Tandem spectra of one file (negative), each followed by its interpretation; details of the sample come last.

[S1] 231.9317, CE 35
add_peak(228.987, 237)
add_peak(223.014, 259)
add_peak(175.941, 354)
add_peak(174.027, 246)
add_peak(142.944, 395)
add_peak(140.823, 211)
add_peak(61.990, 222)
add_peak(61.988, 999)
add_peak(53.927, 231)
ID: Reads as inorganic or metal-containing ion. Eluted at 7.9 min.

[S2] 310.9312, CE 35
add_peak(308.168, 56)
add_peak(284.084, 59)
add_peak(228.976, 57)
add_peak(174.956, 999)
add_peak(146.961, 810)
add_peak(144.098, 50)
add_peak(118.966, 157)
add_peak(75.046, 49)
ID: Reads as inorganic or metal-containing ion. Eluted at 7.8 min.

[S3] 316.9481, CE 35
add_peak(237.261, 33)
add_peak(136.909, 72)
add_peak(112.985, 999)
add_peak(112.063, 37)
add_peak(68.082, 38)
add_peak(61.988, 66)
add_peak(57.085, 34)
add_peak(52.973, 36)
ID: Reads as inorganic or metal-containing ion. Eluted at 7.8 min.

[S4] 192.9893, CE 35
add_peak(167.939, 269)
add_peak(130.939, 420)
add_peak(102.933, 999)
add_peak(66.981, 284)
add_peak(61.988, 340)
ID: Reads as inorganic or metal-containing ion. Eluted at 7.9 min.

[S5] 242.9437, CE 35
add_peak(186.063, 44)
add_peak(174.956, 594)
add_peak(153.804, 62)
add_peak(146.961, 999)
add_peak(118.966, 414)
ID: Reads as inorganic or metal-containing ion. A better scan would help confirm this. Eluted at 7.9 min.

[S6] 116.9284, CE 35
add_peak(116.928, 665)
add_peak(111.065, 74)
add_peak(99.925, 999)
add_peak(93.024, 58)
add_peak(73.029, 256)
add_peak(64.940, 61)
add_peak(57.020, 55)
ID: Reads as inorganic or metal-containing ion. A better scan would help confirm this. Eluted at 7.8 min.

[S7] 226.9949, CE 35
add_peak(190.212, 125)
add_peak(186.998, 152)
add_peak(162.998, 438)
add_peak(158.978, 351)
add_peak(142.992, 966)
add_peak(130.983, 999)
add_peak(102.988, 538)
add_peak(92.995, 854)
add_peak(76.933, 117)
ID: The ion is C5H2F7O2-. Some main peaks are unassigned, so the spectrum may be mixed. The spectrum may be mixed. Eluted at 7.9 min.

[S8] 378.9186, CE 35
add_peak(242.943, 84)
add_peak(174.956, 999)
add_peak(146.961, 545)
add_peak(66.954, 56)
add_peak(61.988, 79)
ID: Reads as inorganic or metal-containing ion. Eluted at 7.8 min.

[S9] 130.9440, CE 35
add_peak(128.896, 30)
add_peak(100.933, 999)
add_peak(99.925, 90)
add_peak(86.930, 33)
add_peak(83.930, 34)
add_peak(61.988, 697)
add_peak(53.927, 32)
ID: Reads as inorganic or metal-containing ion. The spectrum may be mixed. Eluted at 7.8 min.

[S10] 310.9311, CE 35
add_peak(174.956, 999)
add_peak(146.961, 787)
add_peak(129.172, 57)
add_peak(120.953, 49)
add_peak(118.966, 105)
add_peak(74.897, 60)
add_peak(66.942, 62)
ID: Reads as inorganic or metal-containing ion. Eluted at 7.9 min.

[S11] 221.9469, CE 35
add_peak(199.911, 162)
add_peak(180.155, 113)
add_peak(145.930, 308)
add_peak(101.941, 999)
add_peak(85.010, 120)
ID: Reads as inorganic or metal-containing ion. Eluted at 7.9 min.

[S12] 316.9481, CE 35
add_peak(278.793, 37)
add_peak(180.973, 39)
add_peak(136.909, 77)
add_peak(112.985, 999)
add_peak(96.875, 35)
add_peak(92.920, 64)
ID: Reads as inorganic or metal-containing ion. Eluted at 7.9 min.

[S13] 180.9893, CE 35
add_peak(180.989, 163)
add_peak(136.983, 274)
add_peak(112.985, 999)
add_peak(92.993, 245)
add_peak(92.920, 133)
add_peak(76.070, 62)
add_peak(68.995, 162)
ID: Reads as inorganic or metal-containing ion. The spectrum may be mixed. Eluted at 7.8 min.

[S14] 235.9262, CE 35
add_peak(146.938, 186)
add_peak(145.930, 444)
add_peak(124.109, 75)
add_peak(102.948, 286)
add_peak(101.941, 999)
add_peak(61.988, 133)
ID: Reads as inorganic or metal-containing ion. Eluted at 7.9 min.

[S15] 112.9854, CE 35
add_peak(68.995, 999) = CF3-
ID: [M-H]- of C2HF3O2; best candidate, uncertain: Trifluoroacetic acid, O=C(O)C(F)(F)F. Eluted at 7.9 min.
Structure candidates for C2HF3O2 [M-H]-, most likely first: 51% Trifluoroacetic acid, O=C(O)C(F)(F)F; 49% not listed

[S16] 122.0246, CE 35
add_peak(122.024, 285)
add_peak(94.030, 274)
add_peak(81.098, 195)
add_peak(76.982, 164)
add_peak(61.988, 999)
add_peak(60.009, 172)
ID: Tentative composition C6H4NO2-. A better scan would help confirm this. Some main peaks are unassigned, so the spectrum may be mixed. Eluted at 7.8 min.

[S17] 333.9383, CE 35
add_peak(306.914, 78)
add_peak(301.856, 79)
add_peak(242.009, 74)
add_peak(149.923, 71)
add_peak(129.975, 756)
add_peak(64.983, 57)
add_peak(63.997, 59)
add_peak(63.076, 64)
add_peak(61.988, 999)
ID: Likely salt cluster ion: C4NO7F6Na2-. A better scan would help confirm this. Eluted at 7.8 min.

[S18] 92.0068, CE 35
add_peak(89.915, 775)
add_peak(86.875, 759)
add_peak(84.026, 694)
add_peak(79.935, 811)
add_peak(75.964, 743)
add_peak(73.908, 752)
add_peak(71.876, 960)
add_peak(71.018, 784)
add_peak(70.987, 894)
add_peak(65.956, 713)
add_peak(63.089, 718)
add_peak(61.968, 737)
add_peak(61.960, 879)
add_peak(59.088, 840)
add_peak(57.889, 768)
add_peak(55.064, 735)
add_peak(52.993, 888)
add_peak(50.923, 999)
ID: Reads as inorganic or metal-containing ion. Eluted at 7.9 min.

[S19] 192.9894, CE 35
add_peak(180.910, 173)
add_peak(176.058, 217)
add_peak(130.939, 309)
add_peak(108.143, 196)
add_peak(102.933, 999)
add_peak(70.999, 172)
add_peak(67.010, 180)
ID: Reads as inorganic or metal-containing ion. A better scan would help confirm this. Eluted at 7.8 min.

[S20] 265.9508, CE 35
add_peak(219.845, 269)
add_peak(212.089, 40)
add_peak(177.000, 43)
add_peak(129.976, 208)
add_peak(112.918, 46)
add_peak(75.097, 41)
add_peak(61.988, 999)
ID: Likely salt cluster ion: C3H3NO9Na3-. Eluted at 7.8 min.

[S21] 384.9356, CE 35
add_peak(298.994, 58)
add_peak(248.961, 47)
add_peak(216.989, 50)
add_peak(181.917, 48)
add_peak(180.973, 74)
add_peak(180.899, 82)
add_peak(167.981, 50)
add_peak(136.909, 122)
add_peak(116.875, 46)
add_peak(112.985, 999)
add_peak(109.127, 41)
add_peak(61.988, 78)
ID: Likely salt cluster ion: C6O6F9Na2-. Eluted at 7.8 min.

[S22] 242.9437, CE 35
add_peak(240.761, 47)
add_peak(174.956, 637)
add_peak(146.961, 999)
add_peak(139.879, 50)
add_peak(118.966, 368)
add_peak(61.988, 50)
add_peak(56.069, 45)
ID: Reads as inorganic or metal-containing ion. A better scan would help confirm this. Eluted at 7.8 min.

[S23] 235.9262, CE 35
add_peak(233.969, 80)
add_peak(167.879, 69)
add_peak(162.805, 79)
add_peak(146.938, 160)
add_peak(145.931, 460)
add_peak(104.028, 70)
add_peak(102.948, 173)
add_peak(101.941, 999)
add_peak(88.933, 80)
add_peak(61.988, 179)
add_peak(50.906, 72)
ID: Reads as inorganic or metal-containing ion. Eluted at 7.8 min.

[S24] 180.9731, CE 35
add_peak(144.166, 69)
add_peak(136.983, 243) = C2HF3NaO2-
add_peak(136.871, 74)
add_peak(115.941, 71)
add_peak(112.985, 999) = C2F3O2-
add_peak(92.993, 316)
add_peak(92.920, 146)
add_peak(68.995, 190) = CF3-
ID: [M-H+HCOONa]- of C2HF3O2, probably Trifluoroacetic acid, O=C(O)C(F)(F)F. Class: Carboxylic acids and derivatives. Another ion of the same compound would help confirm this. Eluted at 7.8 min.

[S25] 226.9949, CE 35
add_peak(162.998, 432) = C4HF6-
add_peak(158.978, 456)
add_peak(142.992, 848) = C4F5-
add_peak(135.086, 136)
add_peak(130.983, 999)
add_peak(102.988, 478)
add_peak(92.996, 901) = C3F3-
ID: The ion is C5H2F7O2-. The spectrum may be mixed. Eluted at 7.8 min.

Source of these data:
Organism or sample type: Vibrio cholerae
Mass spectrometer: Thermo Fusion Orbitrap
Sample: material: bacterial cells; method: rp neg; strain: N16961 background; factor: mutanat; sample source: Bacterial origin
Title: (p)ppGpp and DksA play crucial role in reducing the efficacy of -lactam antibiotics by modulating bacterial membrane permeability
